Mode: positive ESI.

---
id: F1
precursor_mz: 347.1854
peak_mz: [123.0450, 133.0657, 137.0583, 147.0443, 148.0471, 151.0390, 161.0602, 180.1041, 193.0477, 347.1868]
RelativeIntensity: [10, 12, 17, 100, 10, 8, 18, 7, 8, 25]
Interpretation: Ion C20H27O5+, likely [M+H]+ of C20H26O5; structure open. Retention 3.6 min.
Peak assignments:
  123.0450 C7H7O2+
  133.0657 C9H9O+
  147.0443 C9H7O2+
  151.0390 C8H7O3+ loss of C12H20O2
  161.0602 C10H9O2+ loss of C10H18O3
  347.1868 C20H27O5+ precursor

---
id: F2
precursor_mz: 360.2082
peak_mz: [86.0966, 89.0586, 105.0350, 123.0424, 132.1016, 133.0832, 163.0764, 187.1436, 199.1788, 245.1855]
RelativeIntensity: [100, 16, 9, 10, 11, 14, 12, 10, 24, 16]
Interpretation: By mass alone: 89.0586 C4H9O2+, 86.0966 C5H12N+. Retention 3.6 min.

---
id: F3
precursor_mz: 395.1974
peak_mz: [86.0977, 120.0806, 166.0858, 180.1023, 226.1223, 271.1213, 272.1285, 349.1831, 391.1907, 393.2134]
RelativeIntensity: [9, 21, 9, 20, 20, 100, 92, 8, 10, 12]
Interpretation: Ion C23H27N2O4+, likely [M+H]+ of C23H26N2O4; structure open. Retention 3.6 min.
Peak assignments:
  86.0977 C5H12N+
  120.0806 C8H10N+
  166.0858 C9H12NO2+
  180.1023 C10H14NO2+
  226.1223 C15H16NO+ loss of C8H11NO3
  272.1285 C16H18NO3+ loss of C7H9NO

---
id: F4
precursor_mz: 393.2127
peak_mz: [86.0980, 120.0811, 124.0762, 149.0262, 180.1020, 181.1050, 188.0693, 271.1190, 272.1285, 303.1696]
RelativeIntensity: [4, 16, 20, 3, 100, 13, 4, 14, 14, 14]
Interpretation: Ion formula probably C17H30N4NaO5+. This spectrum alone may not be enough to confirm it. Retention 3.7 min.
Peak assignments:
  120.0811 C8H10N+
  124.0762 C7H10NO+
  180.1020 C10H14NO2+

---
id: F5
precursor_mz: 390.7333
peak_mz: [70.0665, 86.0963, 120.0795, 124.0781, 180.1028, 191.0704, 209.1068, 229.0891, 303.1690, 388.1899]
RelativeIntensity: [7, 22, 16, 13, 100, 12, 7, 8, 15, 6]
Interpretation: By mass alone: 86.0963 C5H12N+, 70.0665 C4H8N+. Retention 3.7 min.

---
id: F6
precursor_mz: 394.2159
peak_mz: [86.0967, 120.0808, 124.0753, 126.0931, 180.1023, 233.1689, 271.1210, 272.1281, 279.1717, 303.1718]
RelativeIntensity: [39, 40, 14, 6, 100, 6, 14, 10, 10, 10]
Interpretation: By mass alone: 120.0808 C8H10N+, 86.0967 C5H12N+. Retention 3.7 min.

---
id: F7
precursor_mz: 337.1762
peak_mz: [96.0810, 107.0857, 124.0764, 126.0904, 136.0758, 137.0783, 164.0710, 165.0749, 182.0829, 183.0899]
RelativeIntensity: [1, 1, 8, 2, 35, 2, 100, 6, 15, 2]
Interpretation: Ion formula probably C17H25N2O5+. Retention 3.7 min.
Peak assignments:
  124.0764 C7H10NO+
  136.0758 C8H10NO+
  164.0710 C9H10NO2+ loss of C8H15NO3
  182.0829 C9H12NO3+ loss of C8H13NO2

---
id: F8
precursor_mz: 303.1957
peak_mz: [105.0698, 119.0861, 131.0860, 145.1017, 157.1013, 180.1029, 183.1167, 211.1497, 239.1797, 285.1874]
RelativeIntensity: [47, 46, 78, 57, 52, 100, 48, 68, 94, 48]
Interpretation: Ion formula C19H27O3+; adduct and structure open. Retention 3.8 min.
Peak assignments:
  105.0698 C8H9+ loss of C11H18O3
  119.0861 C9H11+ loss of C10H16O3
  131.0860 C10H11+ loss of C9H16O3
  145.1017 C11H13+ loss of C8H14O3
  157.1013 C12H13+ loss of C7H14O3
  183.1167 C14H15+ loss of C5H12O3
  211.1497 C16H19+ loss of C3H8O3
  239.1797 C18H23+ loss of CH2O2 + H2O
  285.1874 C19H25O2+ loss of H2O

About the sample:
Sample origin: Homo sapiens
MS platform: maXis
Preparation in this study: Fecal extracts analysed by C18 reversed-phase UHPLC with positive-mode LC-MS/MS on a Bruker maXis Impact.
Treatment: baseline before ketone supplementation
Time: baseline
Material: feces
Method: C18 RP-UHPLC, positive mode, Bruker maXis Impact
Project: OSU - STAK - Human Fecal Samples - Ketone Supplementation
Keywords: fecal, ketone, human
Repository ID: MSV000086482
